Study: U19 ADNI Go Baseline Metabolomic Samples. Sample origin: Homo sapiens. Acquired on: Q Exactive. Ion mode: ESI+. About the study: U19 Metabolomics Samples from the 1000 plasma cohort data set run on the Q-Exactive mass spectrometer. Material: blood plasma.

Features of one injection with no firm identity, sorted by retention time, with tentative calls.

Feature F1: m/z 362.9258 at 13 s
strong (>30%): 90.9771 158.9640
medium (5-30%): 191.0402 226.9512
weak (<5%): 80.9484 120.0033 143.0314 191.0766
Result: Likely inorganic or metal-containing ion. Confidence 0.80.

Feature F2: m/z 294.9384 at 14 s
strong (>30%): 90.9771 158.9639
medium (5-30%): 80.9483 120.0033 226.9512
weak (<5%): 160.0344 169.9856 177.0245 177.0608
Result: Likely inorganic or metal-containing ion. Confidence 0.80.

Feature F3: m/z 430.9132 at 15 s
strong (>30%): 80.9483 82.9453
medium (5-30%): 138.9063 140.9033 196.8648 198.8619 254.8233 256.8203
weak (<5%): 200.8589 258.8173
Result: Likely inorganic or metal-containing ion. Confidence 0.80.

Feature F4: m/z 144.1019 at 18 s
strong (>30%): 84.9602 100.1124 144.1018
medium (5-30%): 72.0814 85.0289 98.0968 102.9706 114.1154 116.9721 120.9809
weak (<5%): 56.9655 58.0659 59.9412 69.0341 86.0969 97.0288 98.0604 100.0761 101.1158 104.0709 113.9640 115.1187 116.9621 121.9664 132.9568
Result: Tentative composition C7H14NO2+.

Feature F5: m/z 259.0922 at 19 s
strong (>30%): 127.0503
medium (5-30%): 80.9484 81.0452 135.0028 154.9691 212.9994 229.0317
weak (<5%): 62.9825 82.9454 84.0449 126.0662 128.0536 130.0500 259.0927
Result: Ion C10H15N2O6+, likely [M+H]+ of C10H14N2O6; structure open. Confidence 0.87.
Chance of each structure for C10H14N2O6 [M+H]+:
5-Methyluridine, Cc1cn(C2OC(CO)C(O)C2O)c(=O)[nH]c1=O (0.13)
Imidazoleacetic acid riboside, O=C(O)Cc1cn(C2OC(CO)C(O)C2O)cn1 (0.08)
3-Methyluridine, Cn1c(=O)ccn(C2OC(CO)C(O)C2O)c1=O (0.07)
Cc1cn(C2OC(CO)C(CO)O2)c(=O)[nH]c1=O (0.03)
something else (0.69)
Peak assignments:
259.0927 precursor
135.0028 C2H3N2O5+
127.0503 C5H7N2O2+
81.0452 C4H5N2+

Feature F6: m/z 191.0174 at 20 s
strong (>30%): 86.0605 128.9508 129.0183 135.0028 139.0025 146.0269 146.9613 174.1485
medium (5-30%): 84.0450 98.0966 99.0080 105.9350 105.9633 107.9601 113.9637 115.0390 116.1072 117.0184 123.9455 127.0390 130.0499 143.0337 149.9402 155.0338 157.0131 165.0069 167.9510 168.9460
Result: Likely inorganic or metal-containing ion. This scan alone may not settle the call. Confidence 0.78.

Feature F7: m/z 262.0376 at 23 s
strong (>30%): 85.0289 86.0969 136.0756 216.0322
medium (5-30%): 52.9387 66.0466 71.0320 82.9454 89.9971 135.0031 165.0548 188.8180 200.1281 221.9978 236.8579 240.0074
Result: [M+H]+ of C9H11NO6S; best candidate, uncertain: tyrosine O-sulfate, NC(Cc1ccc(OS(=O)(=O)O)cc1)C(=O)O. Class: Carboxylic acids and derivatives. Confidence 0.62.
Chance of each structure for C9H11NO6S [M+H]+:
tyrosine O-sulfate, NC(Cc1ccc(OS(=O)(=O)O)cc1)C(=O)O (0.62)
N-sulfotyrosine, O=C(O)C(Cc1ccc(O)cc1)NS(=O)(=O)O (0.08)
something else (0.30)
Peak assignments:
216.0322 C8H10NO4S+
165.0548 C9H9O3+
136.0756 C8H10NO+
85.0289 C4H5O2+

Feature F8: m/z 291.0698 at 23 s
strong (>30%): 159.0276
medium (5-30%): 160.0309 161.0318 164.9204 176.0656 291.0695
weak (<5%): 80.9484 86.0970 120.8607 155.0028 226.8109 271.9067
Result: Likely Inosine, O=c1nc[nH]c2c1ncn2C1OC(CO)C(O)C1O (C10H12N4O5, [M+Na]+). Confidence 0.82.
Chance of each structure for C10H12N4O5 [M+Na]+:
Inosine, O=c1nc[nH]c2c1ncn2C1OC(CO)C(O)C1O (0.82)
Allopurinol riboside, OCC1OC(n2ncc3c(O)ncnc32)C(O)C1O (0.03)
something else (0.15)
Peak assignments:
291.0695 precursor
159.0276 C5H4N4NaO+
